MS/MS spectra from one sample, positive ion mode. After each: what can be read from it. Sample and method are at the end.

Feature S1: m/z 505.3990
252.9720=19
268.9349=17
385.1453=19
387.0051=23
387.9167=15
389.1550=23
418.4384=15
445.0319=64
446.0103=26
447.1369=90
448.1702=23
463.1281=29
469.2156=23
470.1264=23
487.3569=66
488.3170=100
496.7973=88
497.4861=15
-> Best ion formula, uncertain: C30H53N2O4+. This scan alone may not settle the call. Some main peaks are unassigned, so the spectrum may be mixed. Elutes at 30.9 min.

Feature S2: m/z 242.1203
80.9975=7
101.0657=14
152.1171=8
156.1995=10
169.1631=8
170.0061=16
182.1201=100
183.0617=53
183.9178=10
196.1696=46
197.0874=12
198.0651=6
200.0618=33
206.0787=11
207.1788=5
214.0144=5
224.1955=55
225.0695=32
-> Best ion formula, uncertain: C12H20NO2S+. This scan alone may not settle the call. Some main peaks are unassigned, so the spectrum may be mixed. Elutes at 33.4 min.

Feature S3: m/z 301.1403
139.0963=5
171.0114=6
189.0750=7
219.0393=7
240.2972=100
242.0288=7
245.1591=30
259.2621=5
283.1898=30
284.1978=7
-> Best ion formula, uncertain: C16H22NaO4+. This scan alone may not settle the call. Elutes at 31.2 min.

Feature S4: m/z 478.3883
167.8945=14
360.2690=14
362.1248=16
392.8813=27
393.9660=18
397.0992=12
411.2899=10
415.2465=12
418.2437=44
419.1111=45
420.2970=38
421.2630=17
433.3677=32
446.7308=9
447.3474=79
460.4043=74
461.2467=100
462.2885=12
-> Best ion formula, uncertain: C29H52NO4+. Some main peaks are unassigned, so the spectrum may be mixed. Elutes at 31.3 min.

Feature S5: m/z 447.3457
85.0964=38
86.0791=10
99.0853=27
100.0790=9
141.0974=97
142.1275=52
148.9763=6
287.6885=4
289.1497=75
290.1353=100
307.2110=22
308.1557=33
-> Best ion formula, uncertain: C28H47O4+. This scan alone may not settle the call. Some main peaks are unassigned, so the spectrum may be mixed. Elutes at 30.9 min.

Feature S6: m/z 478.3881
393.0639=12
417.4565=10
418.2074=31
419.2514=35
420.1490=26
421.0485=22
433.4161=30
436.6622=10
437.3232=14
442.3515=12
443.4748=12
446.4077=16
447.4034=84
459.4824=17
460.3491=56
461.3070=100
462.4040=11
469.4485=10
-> Best ion formula, uncertain: C29H52NO4+. Some main peaks are unassigned, so the spectrum may be mixed. Elutes at 33.2 min.

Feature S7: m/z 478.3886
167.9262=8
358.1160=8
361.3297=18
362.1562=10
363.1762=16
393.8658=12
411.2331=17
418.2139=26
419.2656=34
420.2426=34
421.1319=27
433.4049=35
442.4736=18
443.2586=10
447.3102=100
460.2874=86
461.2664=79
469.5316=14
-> Best ion formula, uncertain: C29H52NO4+. This scan alone may not settle the call. Some main peaks are unassigned, so the spectrum may be mixed. Elutes at 31.7 min.

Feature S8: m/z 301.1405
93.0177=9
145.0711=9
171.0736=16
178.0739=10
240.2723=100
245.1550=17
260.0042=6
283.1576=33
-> Best ion formula, uncertain: C16H22NaO4+. This scan alone may not settle the call. Elutes at 32.2 min.

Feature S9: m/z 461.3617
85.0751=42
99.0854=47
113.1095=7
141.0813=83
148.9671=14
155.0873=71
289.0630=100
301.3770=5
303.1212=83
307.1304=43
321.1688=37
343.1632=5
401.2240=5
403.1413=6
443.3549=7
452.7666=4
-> Best ion formula, uncertain: C29H49O4+. This ion alone may not settle the call. Some main peaks are unassigned, so the spectrum may be mixed. Elutes at 32.6 min.

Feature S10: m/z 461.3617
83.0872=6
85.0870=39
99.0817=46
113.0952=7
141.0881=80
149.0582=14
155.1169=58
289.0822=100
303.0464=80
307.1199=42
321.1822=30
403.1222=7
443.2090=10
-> Best ion formula, uncertain: C29H49O4+. This ion alone may not settle the call. Some main peaks are unassigned, so the spectrum may be mixed. Elutes at 30.9 min.

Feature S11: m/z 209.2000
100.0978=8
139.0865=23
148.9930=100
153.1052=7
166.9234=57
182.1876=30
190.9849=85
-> Best ion formula, uncertain: C13H25N2+. This scan alone may not settle the call. Some main peaks are unassigned, so the spectrum may be mixed. Elutes at 31.5 min.

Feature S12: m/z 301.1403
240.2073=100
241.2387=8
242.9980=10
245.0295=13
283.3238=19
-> Best ion formula, uncertain: C16H22NaO4+. Elutes at 32.7 min.

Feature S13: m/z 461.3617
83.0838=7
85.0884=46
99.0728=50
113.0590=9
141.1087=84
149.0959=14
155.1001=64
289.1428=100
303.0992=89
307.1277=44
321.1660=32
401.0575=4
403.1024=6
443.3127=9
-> Best ion formula, uncertain: C29H49O4+. This ion alone may not settle the call. Some main peaks are unassigned, so the spectrum may be mixed. Elutes at 33.6 min.

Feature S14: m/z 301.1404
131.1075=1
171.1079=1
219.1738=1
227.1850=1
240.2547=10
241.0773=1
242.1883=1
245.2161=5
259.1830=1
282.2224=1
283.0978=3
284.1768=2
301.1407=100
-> The ion is C16H22NaO4+. This scan alone may not settle the call. Elutes at 31.9 min.

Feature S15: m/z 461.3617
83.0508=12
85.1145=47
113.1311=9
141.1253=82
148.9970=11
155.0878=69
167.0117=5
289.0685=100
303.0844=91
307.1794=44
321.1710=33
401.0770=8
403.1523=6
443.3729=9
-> Best ion formula, uncertain: C29H49O4+. This ion alone may not settle the call. Some main peaks are unassigned, so the spectrum may be mixed. Elutes at 33.0 min.

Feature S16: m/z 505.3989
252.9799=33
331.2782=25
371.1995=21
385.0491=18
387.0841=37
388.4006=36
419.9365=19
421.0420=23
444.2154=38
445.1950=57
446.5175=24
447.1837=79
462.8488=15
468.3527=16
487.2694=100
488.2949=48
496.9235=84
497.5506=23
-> Best ion formula, uncertain: C30H53N2O4+. This scan alone may not settle the call. Some main peaks are unassigned, so the spectrum may be mixed. Elutes at 32.1 min.

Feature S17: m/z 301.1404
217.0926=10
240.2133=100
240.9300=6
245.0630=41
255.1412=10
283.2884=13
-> Best ion formula, uncertain: C16H22NaO4+. This ion alone may not settle the call. Elutes at 33.2 min.

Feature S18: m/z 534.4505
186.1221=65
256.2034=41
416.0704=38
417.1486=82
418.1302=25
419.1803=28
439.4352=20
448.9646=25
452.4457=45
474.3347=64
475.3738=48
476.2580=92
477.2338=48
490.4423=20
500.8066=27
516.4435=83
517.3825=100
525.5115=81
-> Best ion formula, uncertain: C33H60NO4+. Elutes at 33.5 min.

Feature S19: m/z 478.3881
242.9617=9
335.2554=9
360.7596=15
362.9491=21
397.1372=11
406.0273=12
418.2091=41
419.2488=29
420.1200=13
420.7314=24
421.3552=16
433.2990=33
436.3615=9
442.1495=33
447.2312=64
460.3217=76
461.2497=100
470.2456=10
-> Best ion formula, uncertain: C29H52NO4+. This scan alone may not settle the call. Some main peaks are unassigned, so the spectrum may be mixed. Elutes at 32.7 min.

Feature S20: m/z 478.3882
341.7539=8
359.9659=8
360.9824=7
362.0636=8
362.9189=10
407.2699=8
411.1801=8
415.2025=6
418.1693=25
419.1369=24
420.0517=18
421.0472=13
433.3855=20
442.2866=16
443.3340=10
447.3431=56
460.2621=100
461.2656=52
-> Best ion formula, uncertain: C29H52NO4+. Some main peaks are unassigned, so the spectrum may be mixed. Elutes at 32.3 min.

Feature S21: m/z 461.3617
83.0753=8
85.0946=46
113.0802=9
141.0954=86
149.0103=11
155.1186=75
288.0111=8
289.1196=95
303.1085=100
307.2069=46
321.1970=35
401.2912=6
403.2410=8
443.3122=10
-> Best ion formula, uncertain: C29H49O4+. This ion alone may not settle the call. Some main peaks are unassigned, so the spectrum may be mixed. Elutes at 31.9 min.

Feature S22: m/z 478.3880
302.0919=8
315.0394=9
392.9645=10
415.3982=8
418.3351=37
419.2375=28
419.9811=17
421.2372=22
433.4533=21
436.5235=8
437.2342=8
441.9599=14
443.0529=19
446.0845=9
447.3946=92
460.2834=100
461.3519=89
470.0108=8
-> Best ion formula, uncertain: C29H52NO4+. Some main peaks are unassigned, so the spectrum may be mixed. Elutes at 30.8 min.

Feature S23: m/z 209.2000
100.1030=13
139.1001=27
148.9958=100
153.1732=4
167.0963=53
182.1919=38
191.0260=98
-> Best ion formula, uncertain: C13H25N2+. This scan alone may not settle the call. Some main peaks are unassigned, so the spectrum may be mixed. Elutes at 32.8 min.

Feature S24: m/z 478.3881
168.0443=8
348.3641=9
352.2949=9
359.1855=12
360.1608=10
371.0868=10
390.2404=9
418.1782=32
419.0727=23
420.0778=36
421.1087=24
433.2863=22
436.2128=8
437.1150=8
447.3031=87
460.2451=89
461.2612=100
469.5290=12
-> Best ion formula, uncertain: C29H52NO4+. This scan alone may not settle the call. Some main peaks are unassigned, so the spectrum may be mixed. Elutes at 32.0 min.

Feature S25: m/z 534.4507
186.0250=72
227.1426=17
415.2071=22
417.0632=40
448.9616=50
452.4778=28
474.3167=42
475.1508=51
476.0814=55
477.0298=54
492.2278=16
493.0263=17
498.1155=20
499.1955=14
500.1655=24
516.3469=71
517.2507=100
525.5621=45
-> Best ion formula, uncertain: C33H60NO4+. This scan alone may not settle the call. Some main peaks are unassigned, so the spectrum may be mixed. Elutes at 31.5 min.

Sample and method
MS platform: LTQ Velos ETD
Run details: method: lipidomics LC-MS/MS positive mode; run type: pooled QC
Project: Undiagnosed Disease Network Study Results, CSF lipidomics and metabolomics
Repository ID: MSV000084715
